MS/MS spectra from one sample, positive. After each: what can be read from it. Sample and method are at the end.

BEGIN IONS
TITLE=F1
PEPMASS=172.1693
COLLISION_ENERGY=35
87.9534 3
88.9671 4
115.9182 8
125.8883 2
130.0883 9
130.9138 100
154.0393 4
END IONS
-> Tentative composition C10H22NO+. Some main peaks are unassigned, so the spectrum may be mixed. The spectrum may be mixed. Retention time: 6.9 min.

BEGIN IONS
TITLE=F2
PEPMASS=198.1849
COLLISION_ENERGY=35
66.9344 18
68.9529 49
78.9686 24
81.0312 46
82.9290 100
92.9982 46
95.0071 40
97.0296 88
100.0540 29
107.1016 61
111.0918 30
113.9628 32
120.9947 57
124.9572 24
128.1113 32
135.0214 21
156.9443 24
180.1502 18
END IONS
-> Tentative composition C12H24NO+. Some main peaks are unassigned, so the spectrum may be mixed. The spectrum may be mixed. Retention time: 7.0 min.

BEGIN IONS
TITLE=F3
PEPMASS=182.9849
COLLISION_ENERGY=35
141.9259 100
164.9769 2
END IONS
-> Reads as inorganic or metal-containing ion. Estimated probability 0.65. Retention time: 6.6 min.

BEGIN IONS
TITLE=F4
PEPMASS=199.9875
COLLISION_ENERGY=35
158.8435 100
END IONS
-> Reads as inorganic or metal-containing ion. A better scan would help confirm this. Estimated probability 0.78. Retention time: 6.9 min.

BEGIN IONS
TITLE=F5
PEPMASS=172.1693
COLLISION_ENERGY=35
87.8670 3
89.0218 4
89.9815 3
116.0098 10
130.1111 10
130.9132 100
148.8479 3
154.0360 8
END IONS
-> Tentative composition C10H22NO+. A better scan would help confirm this. Some main peaks are unassigned, so the spectrum may be mixed. The spectrum may be mixed. Retention time: 6.4 min.

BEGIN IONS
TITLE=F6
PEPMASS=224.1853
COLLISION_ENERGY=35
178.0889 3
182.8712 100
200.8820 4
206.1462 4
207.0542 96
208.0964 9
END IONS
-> Tentative composition C10H26NO4+. This ion alone may not settle the call. Some main peaks are unassigned, so the spectrum may be mixed. Retention time: 6.6 min.

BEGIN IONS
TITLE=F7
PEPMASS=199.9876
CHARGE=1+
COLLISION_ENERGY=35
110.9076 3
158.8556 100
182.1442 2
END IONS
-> Reads as inorganic or metal-containing ion. A better scan would help confirm this. Estimated probability 0.78. Retention time: 7.4 min.

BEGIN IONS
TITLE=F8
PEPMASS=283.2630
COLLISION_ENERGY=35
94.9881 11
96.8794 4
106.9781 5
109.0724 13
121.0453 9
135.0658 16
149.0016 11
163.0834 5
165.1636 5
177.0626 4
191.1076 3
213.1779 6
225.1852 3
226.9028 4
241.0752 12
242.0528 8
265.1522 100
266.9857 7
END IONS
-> Tentative composition C18H35O2+. Some main peaks are unassigned, so the spectrum may be mixed. Retention time: 7.7 min.

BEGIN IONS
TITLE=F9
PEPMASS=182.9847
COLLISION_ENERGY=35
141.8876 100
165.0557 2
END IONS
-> Reads as inorganic or metal-containing ion. Estimated probability 0.65. Retention time: 7.5 min.

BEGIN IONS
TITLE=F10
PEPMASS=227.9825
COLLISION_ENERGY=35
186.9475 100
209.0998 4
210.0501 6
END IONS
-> Reads as inorganic or metal-containing ion. A better scan would help confirm this. Estimated probability 0.78. Retention time: 7.9 min.

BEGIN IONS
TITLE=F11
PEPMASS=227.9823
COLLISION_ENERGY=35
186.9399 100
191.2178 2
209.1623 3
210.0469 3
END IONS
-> Reads as inorganic or metal-containing ion. A better scan would help confirm this. Estimated probability 0.78. Retention time: 7.0 min.

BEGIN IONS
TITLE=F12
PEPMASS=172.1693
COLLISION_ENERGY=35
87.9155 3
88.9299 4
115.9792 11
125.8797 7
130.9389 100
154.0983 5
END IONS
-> Tentative composition C10H22NO+. Some main peaks are unassigned, so the spectrum may be mixed. Retention time: 7.3 min.

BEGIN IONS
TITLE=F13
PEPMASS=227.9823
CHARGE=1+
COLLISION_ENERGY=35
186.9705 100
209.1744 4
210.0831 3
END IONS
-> Reads as inorganic or metal-containing ion. A better scan would help confirm this. Estimated probability 0.78. Retention time: 6.1 min.

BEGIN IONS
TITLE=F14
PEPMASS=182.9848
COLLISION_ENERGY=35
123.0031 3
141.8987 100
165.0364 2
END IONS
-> Reads as inorganic or metal-containing ion. A better scan would help confirm this. Estimated probability 0.78. The spectrum may be mixed. Retention time: 7.1 min.

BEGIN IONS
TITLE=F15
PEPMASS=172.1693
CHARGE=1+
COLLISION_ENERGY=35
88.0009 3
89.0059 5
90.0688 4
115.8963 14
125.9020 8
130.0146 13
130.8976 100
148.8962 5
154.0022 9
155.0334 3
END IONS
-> Tentative composition C10H22NO+. Some main peaks are unassigned, so the spectrum may be mixed. Retention time: 7.9 min.

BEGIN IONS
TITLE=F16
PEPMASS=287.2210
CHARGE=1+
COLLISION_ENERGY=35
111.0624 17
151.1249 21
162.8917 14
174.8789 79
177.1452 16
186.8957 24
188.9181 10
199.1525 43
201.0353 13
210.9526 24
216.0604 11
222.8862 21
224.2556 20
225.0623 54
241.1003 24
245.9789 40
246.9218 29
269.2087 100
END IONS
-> Tentative composition C16H31O4+. Some main peaks are unassigned, so the spectrum may be mixed. Retention time: 7.4 min.

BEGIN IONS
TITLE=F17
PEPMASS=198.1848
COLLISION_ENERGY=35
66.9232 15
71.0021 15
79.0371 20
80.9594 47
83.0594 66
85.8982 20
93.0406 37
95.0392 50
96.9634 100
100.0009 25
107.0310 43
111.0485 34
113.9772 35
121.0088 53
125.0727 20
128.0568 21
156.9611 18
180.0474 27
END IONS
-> Tentative composition C12H24NO+. Some main peaks are unassigned, so the spectrum may be mixed. Retention time: 6.5 min.

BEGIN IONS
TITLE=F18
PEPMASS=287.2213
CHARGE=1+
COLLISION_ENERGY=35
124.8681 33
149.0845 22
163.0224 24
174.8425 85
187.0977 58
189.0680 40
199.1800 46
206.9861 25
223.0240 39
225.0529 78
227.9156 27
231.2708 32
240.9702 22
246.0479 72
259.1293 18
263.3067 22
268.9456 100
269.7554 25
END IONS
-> Tentative composition C16H31O4+. Some main peaks are unassigned, so the spectrum may be mixed. Retention time: 6.9 min.

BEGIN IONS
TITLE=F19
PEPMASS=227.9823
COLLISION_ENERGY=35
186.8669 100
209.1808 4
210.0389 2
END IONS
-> Reads as inorganic or metal-containing ion. A better scan would help confirm this. Estimated probability 0.78. The spectrum may be mixed. Retention time: 7.5 min.

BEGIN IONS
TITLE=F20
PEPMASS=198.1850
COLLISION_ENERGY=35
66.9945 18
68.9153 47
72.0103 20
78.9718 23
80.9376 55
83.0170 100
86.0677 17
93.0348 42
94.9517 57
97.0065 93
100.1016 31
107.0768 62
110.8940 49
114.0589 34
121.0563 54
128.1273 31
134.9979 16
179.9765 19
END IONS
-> Tentative composition C12H24NO+. Some main peaks are unassigned, so the spectrum may be mixed. Retention time: 6.1 min.

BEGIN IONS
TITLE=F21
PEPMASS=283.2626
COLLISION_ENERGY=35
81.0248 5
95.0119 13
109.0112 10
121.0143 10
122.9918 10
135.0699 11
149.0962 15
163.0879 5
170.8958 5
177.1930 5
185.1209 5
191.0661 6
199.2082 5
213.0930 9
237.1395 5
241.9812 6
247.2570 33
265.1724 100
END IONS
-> The ion is C18H35O2+. A better scan would help confirm this. Some main peaks are unassigned, so the spectrum may be mixed. Retention time: 6.7 min.

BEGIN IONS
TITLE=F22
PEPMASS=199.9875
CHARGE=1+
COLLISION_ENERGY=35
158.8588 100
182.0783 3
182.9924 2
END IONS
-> Reads as inorganic or metal-containing ion. A better scan would help confirm this. Estimated probability 0.78. Retention time: 7.9 min.

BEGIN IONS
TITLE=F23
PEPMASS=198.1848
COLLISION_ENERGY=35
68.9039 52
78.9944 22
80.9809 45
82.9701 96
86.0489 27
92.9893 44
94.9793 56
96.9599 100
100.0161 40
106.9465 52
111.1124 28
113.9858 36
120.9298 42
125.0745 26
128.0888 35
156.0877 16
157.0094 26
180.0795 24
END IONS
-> Tentative composition C12H24NO+. A better scan would help confirm this. Some main peaks are unassigned, so the spectrum may be mixed. Retention time: 7.4 min.

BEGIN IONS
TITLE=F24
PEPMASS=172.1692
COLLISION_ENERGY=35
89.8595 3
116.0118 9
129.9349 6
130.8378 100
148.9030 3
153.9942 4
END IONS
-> Tentative composition C10H22NO+. A better scan would help confirm this. Some main peaks are unassigned, so the spectrum may be mixed. Retention time: 6.1 min.

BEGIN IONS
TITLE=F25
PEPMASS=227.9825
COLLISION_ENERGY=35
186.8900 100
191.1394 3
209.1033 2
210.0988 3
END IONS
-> Reads as inorganic or metal-containing ion. A better scan would help confirm this. Estimated probability 0.78. Retention time: 6.6 min.

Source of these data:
Mass spectrometer: LTQ-FT (Thermo Fisher Scientific)
Sample: blank injection
Dataset: LC-MS analysis of parsley
